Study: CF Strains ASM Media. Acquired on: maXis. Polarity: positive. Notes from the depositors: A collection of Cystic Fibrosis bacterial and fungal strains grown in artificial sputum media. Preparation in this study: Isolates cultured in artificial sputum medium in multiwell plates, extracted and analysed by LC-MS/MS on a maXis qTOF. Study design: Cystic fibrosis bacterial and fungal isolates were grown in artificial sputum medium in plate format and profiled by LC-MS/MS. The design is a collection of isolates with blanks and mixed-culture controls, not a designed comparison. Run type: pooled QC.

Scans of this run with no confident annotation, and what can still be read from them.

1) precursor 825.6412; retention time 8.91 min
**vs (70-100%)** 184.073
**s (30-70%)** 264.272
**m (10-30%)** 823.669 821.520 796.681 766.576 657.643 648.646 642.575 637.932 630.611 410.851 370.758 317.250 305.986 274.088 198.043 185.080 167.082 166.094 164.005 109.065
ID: Best ion formula, uncertain: C47H90N2O7P+.
Fragment ions: 109.065 C7H9O+; 184.073 C5H15NO4P+; 185.080 C9H13O4+; 317.250 C21H33O2+; 648.646 C46H82N+; 766.576 C44H81NO7P+ (loss of C3H9N)

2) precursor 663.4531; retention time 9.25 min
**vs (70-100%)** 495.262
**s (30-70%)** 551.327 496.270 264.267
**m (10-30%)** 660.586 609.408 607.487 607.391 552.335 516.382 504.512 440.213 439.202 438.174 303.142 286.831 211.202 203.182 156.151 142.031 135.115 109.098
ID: [M+H]+ of C42H63O4P; a weak lead is Tris(2,4-di-tert-butylphenyl)phosphate, CC(C)(C)c1ccc(OP(=O)(Oc2ccc(C(C)(C)C)cc2C(C)(C)C)Oc2ccc(C(C)(C)C)cc2C(C)(C)C)c(C(C)(C)C)c1 or something close to it. Class: Organic phosphoric acids and derivatives.
Chance of each structure for C42H63O4P [M+H]+: Tris(2,4-di-tert-butylphenyl)phosphate, CC(C)(C)c1ccc(OP(=O)(Oc2ccc(C(C)(C)C)cc2C(C)(C)C)Oc2ccc(C(C)(C)C)cc2C(C)(C)C)c(C(C)(C)C)c1 0.43; tris(2,6-ditert-butylphenyl) phosphate, CC(C)(C)c1cccc(C(C)(C)C)c1OP(=O)(Oc1c(C(C)(C)C)cccc1C(C)(C)C)Oc1c(C(C)(C)C)cccc1C(C)(C)C 0.06; not listed 0.51
Fragment ions: 439.202 C26H32O4P+; 495.262 C30H40O4P+; 551.327 C34H48O4P+; 607.391 C38H56O4P+ (loss of C4H8); 609.408 C38H58O4P+ (loss of C4H6)

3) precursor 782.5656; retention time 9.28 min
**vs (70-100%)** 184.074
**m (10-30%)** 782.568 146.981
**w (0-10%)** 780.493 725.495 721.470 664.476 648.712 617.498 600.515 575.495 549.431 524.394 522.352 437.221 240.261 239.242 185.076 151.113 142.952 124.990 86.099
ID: Best ion formula, uncertain: C42H82NNaO8P+. Class: Glycerophospholipids.
Fragment ions: 142.952 C4O4P+; 146.981 C2H5NaO4P+; 151.113 C10H15O+; 549.431 C30H62O6P+; 782.568 precursor

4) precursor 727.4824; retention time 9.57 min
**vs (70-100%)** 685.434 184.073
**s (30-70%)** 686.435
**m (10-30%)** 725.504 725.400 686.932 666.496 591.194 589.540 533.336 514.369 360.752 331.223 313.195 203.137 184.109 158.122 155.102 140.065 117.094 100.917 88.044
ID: Neutral losses: C3H6 to 685.434.

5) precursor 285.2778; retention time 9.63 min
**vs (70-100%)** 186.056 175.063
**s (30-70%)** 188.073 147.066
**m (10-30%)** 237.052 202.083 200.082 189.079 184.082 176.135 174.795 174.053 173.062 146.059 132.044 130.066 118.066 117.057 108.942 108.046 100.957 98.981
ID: Unassigned.

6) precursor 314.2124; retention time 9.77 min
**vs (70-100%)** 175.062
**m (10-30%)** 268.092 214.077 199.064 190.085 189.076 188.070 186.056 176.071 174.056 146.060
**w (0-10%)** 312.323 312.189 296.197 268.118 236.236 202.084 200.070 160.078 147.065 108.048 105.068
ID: Likely metal adduct ion.

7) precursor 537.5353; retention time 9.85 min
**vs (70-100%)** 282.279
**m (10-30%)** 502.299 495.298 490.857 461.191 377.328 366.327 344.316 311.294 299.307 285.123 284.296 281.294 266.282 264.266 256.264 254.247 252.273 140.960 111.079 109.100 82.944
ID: Best ion formula, uncertain: C34H69N2O2+.
Chance of each structure for C34H68N2O2 [M+H]+: N-[2-(hexadecanoylamino)ethyl]hexadecanamide, CCCCCCCCCCCCCCCC(=O)NCCNC(=O)CCCCCCCCCCCCCCC 0.38; not listed 0.62
Fragment ions: 109.100 C8H13+; 111.079 C7H11O+; 254.247 C16H32NO+; 256.264 C16H34NO+; 264.266 C18H34N+; 281.294 C18H37N2+; 282.279 C18H36NO+; 284.296 C18H38NO+; 299.307 C18H39N2O+; 311.294 C20H39O2+

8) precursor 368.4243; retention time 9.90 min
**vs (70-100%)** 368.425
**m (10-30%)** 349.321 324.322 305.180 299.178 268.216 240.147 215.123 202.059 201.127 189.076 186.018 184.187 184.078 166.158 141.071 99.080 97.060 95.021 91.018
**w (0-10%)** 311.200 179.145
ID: Best ion formula, uncertain: C25H54N+. This scan alone may not settle the call. Much of the strong signal is not assigned to this ion.

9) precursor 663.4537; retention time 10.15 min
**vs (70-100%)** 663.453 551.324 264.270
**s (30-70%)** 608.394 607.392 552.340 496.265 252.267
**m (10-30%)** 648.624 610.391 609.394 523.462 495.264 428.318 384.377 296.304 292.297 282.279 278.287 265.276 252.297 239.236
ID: Composition C42H64O4P+; not identified further. This scan alone may not settle the call.

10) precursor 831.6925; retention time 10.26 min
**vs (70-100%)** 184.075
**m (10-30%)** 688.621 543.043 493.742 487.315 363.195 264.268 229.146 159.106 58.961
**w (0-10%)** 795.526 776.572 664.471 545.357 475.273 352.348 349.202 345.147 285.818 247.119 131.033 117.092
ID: A weak lead: SM 42:1;O3, C47H95N2O7P, [M+H]+. This scan alone may not settle the call.
Fragment ions: 117.092 C6H13O2+; 131.033 C5H7O4+; 184.075 C12H10NO+; 264.268 C18H34N+

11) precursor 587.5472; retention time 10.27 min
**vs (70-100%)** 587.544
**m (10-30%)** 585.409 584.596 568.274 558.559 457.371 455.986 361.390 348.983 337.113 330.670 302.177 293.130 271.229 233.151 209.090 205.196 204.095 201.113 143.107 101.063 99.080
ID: Best ion formula, uncertain: C36H72N2NaO2+. Another ion of the same compound would help confirm this.

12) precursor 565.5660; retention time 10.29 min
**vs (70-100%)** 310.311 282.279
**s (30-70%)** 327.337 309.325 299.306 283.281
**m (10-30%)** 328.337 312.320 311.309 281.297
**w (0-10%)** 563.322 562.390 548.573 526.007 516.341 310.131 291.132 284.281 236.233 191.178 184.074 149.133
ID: C36H73N2O2+; most likely C36H72N2O2 as [M+H]+. No structure assigned.
Chance of each structure for C36H72N2O2 [M+H]+: N-[2-(hexadecanoylamino)ethyl]octadecanamide, CCCCCCCCCCCCCCCCCC(=O)NCCNC(=O)CCCCCCCCCCCCCCC 0.29; N-[4-(hexadecanoylamino)butyl]hexadecanamide, CCCCCCCCCCCCCCCC(=O)NCCCCNC(=O)CCCCCCCCCCCCCCC 0.09; not listed 0.62
Fragment ions: 149.133 C11H17+; 191.178 C14H23+; 281.297 C18H37N2+; 282.279 C18H36NO+; 299.306 C18H39N2O+; 309.325 C20H41N2+; 310.311 C20H40NO+; 327.337 C20H43N2O+

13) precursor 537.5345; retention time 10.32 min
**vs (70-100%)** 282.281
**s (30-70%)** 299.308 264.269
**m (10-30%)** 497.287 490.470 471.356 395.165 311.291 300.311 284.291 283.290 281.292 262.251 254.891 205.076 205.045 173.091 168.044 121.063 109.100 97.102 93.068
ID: Best ion formula, uncertain: C34H69N2O2+. This scan alone may not settle the call.

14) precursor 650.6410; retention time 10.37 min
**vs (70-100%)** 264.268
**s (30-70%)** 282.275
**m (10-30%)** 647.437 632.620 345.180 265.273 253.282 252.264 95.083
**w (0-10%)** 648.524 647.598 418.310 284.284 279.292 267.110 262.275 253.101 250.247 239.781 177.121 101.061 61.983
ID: Probably Cer 42:1;O2, C42H83NO3, as [M+H]+. Much of the strong signal is not assigned to this ion.

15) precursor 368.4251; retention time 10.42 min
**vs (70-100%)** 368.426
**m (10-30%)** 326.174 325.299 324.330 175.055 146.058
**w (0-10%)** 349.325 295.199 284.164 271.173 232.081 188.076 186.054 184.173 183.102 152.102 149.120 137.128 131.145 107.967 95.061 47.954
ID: Best ion formula, uncertain: C25H54N+.

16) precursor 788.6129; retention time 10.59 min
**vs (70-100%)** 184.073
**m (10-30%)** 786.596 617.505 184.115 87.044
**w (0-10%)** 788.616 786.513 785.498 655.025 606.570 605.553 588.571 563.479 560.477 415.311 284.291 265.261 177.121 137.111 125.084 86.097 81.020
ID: Best ion formula, uncertain: C44H87NO8P+. Class: Glycerophospholipids.
Fragment ions: 86.097 C5H12N+; 87.044 C4H7O2+; 184.073 C5H15NO4P+; 560.477 C32H67NO4P+; 563.479 C32H68O5P+; 588.571 C39H74NO2+; 605.553 C39H73O4+; 788.616 precursor

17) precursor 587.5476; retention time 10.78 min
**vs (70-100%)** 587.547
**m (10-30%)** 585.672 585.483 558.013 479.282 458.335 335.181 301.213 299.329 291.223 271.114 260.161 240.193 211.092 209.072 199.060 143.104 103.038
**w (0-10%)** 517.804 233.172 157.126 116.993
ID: Composition C36H72N2NaO2+; not identified further. Another ion of the same compound would help confirm this.

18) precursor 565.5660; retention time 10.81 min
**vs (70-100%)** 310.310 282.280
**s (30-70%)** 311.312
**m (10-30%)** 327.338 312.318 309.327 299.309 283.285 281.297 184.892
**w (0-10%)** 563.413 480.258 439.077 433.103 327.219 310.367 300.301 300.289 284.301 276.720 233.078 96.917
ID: [M+H]+ of C36H72N2O2; probably N-[2-(hexadecanoylamino)ethyl]octadecanamide, CCCCCCCCCCCCCCCCCC(=O)NCCNC(=O)CCCCCCCCCCCCCCC or a near isomer. Class: Fatty Acyls.
Chance of each structure for C36H72N2O2 [M+H]+: N-[2-(hexadecanoylamino)ethyl]octadecanamide, CCCCCCCCCCCCCCCCCC(=O)NCCNC(=O)CCCCCCCCCCCCCCC 0.73; not listed 0.27
Fragment ions: 281.297 C18H37N2+; 282.280 C18H36NO+; 300.289 C18H38NO2+; 309.327 C20H41N2+; 310.310 C20H40NO+; 327.338 C20H43N2O+

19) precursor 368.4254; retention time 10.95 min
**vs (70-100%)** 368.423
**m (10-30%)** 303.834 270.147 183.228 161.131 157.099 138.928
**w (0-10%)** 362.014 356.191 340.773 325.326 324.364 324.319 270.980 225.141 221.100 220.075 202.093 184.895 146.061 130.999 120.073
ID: Best ion formula, uncertain: C25H54N+.

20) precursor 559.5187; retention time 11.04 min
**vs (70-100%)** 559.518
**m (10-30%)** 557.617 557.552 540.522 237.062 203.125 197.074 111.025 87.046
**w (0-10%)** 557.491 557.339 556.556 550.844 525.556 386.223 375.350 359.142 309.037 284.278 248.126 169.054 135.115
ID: Best ion formula, uncertain: C34H68N2NaO2+. Another ion of the same compound would help confirm this.

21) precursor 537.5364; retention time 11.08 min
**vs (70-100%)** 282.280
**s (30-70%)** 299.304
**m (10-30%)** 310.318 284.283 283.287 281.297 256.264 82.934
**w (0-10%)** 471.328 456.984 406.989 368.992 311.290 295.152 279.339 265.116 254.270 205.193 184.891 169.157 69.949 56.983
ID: Best ion formula, uncertain: C34H69N2O2+.
Chance of each structure for C34H68N2O2 [M+H]+: N-[2-(hexadecanoylamino)ethyl]hexadecanamide, CCCCCCCCCCCCCCCC(=O)NCCNC(=O)CCCCCCCCCCCCCCC 0.20; not listed 0.80
Fragment ions: 256.264 C16H34NO+; 281.297 C18H37N2+; 282.280 C18H36NO+; 299.304 C18H39N2O+

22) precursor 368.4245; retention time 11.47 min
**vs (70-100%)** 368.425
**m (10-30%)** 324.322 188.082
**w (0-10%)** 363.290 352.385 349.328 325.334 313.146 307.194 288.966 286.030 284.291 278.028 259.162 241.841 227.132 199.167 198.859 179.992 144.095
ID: Best ion formula, uncertain: C25H54N+. This scan alone may not settle the call.
